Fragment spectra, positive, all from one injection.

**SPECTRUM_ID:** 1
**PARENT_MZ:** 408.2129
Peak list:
86.059/6
86.097/37 C5H12N+
102.056/15 C4H8NO2+
113.070/6
116.070/9
120.082/100 C8H10N+
121.088/24
128.110/7
132.107/6
141.067/8 C6H9N2O2+
142.052/6
147.084/7
156.078/6 C6H10N3O2+
161.113/7
162.090/6
166.085/25
170.115/14
193.157/6 C8H21N2O3+
195.068/6 C10H11O4+
197.129/36 C10H17N2O2+
213.192/6
215.138/60
216.102/6
216.146/6
217.089/7
267.155/12
278.105/7 C14H16NO5+
336.693/6
ID: Tentatively Glu-Ile-Phe, CCC(C)C(NC(=O)C(N)CCC(=O)O)C(=O)NC(Cc1ccccc1)C(=O)O or a related isomer (C20H29N3O6, [M+H]+). RT = 2.7 min.
Candidates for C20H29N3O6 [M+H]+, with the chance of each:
- Glu-Ile-Phe, CCC(C)C(NC(=O)C(N)CCC(=O)O)C(=O)NC(Cc1ccccc1)C(=O)O, p=0.21
- Glu-Leu-Phe, CC(C)CC(NC(=O)C(N)CCC(=O)O)C(=O)NC(Cc1ccccc1)C(=O)O, p=0.11
- Leu-Glu-Phe, CC(C)CC(N)C(=O)NC(CCC(=O)O)C(=O)NC(Cc1ccccc1)C(=O)O, p=0.06
- Ile-Glu-Phe, CCC(C)C(N)C(=O)NC(CCC(=O)O)C(=O)NC(Cc1ccccc1)C(=O)O, p=0.03
- something else, p=0.59

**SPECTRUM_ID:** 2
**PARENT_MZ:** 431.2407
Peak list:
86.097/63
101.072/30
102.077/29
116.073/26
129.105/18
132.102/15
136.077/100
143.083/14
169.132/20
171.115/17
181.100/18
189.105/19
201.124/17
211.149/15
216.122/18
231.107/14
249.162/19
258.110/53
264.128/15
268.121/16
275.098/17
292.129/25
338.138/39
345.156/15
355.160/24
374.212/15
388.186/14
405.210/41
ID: Low-mass fragments fit 143.083 C6H11N2O2+, 101.072 C4H9N2O+, 86.097 C5H12N+. No confident formula. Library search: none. RT = 2.7 min

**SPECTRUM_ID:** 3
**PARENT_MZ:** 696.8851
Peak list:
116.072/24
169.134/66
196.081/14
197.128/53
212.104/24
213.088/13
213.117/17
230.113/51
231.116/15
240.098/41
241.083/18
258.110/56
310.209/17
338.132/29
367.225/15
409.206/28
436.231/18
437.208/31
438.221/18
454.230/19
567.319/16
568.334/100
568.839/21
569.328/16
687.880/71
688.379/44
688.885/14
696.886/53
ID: Low-mass fragments fit 116.072 C5H10NO2+. No confident formula. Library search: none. RT = 2.7 min

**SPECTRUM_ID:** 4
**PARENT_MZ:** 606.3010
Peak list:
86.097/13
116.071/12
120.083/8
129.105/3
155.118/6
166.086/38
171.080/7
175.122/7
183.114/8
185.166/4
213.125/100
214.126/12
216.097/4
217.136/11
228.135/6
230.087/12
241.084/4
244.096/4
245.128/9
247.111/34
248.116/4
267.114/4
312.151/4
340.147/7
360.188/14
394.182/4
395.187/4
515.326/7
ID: Low-mass fragments fit 116.071 C5H10NO2+, 86.097 C5H12N+. No confident formula. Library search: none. RT = 2.7 min

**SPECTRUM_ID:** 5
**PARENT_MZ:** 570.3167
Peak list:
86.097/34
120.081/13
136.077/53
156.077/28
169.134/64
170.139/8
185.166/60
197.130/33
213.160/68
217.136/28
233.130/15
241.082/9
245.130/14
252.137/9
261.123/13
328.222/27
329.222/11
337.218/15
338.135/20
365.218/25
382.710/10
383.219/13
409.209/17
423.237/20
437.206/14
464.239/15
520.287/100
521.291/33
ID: Low-mass fragments fit 136.077 C8H10NO+, 86.097 C5H12N+. No confident formula. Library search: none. RT = 2.8 min

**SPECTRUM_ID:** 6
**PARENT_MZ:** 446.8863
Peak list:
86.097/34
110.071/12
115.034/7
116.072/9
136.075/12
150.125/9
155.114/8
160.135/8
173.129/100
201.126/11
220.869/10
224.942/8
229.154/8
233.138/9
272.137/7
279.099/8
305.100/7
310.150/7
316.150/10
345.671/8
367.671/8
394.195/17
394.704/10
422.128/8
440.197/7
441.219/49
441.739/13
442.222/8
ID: Low-mass fragments fit 160.135 C8H18NO2+, 116.072 C5H10NO2+, 86.097 C5H12N+. No confident formula. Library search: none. RT = 3.1 min

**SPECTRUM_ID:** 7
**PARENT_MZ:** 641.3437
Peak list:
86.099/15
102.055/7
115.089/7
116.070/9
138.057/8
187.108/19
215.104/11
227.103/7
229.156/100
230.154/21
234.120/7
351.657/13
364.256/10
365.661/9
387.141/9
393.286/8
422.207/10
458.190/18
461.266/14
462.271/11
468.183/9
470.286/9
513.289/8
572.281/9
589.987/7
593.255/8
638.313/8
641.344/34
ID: Low-mass fragments fit 138.057 C7H8NO2+, 102.055 C4H8NO2+. No confident formula. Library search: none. RT = 3.3 min

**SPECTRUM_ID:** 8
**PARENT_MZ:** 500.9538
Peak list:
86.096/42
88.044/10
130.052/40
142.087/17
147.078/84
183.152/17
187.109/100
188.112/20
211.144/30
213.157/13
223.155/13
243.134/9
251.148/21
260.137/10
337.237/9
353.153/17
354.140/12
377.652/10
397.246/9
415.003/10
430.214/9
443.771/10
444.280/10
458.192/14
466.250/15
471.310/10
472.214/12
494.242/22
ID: Low-mass fragments fit 86.096 C5H12N+. No confident formula. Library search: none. RT = 3.4 min

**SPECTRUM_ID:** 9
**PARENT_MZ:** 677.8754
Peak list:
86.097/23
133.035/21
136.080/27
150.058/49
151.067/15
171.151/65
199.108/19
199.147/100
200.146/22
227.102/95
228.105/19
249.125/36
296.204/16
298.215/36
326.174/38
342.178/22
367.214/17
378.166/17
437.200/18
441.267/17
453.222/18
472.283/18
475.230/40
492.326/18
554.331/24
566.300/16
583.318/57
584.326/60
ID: Low-mass fragments fit 171.151 C9H19N2O+, 86.097 C5H12N+. No confident formula. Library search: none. RT = 3.5 min

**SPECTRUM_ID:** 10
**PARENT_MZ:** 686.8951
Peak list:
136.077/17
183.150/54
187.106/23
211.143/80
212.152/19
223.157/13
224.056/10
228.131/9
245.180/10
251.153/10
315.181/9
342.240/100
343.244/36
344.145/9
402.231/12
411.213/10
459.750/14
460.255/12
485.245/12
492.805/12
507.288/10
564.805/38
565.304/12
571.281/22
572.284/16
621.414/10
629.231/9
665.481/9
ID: Low-mass fragments fit 136.077 C8H10NO+. No confident formula. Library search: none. RT = 3.6 min

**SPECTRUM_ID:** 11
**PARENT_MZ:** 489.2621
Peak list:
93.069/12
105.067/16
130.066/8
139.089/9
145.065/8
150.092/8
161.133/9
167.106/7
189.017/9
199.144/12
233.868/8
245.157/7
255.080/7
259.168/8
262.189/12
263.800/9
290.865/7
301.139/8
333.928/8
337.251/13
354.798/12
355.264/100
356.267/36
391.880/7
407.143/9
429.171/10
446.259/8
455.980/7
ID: Low-mass fragments fit 161.133 C12H17+, 130.066 C9H8N+. No confident formula. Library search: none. RT = 4.1 min

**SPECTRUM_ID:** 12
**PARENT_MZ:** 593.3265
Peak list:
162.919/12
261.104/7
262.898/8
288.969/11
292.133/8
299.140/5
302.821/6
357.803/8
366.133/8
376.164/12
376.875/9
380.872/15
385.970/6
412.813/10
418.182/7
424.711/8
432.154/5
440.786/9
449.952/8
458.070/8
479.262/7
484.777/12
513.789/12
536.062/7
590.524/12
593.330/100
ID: Tentative composition C30H50NaO10+. Another ion of the same compound would help confirm this. RT = 4.1 min

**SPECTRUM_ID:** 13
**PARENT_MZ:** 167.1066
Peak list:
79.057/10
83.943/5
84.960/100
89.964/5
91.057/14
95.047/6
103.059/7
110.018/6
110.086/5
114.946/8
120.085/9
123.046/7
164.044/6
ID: Ion C10H15O2+, likely [M+H]+ of C10H14O2; structure open. Much of the strong signal is not assigned to this ion. RT = 4.4 min

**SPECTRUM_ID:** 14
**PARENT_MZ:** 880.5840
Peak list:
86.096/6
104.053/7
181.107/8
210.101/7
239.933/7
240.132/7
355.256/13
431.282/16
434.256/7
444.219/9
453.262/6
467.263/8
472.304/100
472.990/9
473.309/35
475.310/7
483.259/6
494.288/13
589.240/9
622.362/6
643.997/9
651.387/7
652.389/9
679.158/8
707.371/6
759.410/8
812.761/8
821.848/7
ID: Low-mass fragments fit 86.096 C5H12N+. No confident formula. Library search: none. RT = 5.0 min

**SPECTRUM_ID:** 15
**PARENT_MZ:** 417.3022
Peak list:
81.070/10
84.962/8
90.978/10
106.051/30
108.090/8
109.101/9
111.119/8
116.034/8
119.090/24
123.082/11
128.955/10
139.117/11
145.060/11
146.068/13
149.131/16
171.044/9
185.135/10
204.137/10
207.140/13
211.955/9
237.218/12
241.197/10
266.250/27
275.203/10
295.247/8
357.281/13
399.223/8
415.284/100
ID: Low-mass fragments fit 123.082 C8H11O+, 106.051 C3H8NO3+, 81.070 C6H9+. No confident formula. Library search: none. RT = 6.1 min

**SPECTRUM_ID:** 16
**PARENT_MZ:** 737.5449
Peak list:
86.099/5
120.989/3
121.106/4
123.123/3
158.970/6 CH4O7P+
184.074/100 C5H15NO4P+
185.079/12
186.078/7
215.013/3
264.271/2
264.912/4
266.294/2
326.805/2
360.769/2
436.872/2
438.194/2
464.841/3
551.501/3
552.535/20
553.531/4
558.480/3
599.505/3
603.593/5
604.625/3
646.778/2
683.478/3
734.564/3
735.569/5
ID: Ion C38H78N2O9P+, likely [M+NH4]+ of C38H74NO9P; structure open. Class: Glycerophospholipids. RT = 6.5 min

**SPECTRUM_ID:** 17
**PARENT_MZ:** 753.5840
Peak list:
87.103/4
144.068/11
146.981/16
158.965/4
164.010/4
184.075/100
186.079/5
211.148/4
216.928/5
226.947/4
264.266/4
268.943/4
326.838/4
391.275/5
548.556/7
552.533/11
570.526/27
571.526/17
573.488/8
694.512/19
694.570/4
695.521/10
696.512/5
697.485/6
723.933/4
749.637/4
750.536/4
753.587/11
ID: Tentative composition C41H83N2NaO6P+. This scan alone may not settle the call. RT = 6.6 min

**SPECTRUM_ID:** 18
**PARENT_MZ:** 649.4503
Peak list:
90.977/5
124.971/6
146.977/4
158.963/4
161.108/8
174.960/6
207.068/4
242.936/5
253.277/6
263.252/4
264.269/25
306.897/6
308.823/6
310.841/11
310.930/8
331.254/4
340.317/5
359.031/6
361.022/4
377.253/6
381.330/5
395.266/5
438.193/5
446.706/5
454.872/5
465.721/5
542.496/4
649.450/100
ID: Low-mass fragments fit 161.108 C10H13N2+. No confident formula. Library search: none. RT = 6.7 min

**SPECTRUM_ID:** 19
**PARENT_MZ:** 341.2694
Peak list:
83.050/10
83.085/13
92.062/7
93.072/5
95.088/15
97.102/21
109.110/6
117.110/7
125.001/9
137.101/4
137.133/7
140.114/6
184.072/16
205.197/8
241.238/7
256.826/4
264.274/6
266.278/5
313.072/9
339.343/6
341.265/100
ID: Low-mass fragments fit 137.133 C10H17+, 97.102 C7H13+, 83.085 C6H11+, 83.050 C5H7O+. No confident formula. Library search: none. RT = 6.7 min

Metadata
Organism: Prevotella sp. oral taxon 317
Acquired on: maXis
Preparation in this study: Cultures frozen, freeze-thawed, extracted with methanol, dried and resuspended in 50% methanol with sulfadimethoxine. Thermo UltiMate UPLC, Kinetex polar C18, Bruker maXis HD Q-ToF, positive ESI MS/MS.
Medium: fecal culture medium with bile salts
Time: 72 h anaerobic incubation
Strain: Prevotella sp. F0108
Material: bacterial culture
Method: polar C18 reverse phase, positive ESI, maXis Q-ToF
Extract: methanol
Project: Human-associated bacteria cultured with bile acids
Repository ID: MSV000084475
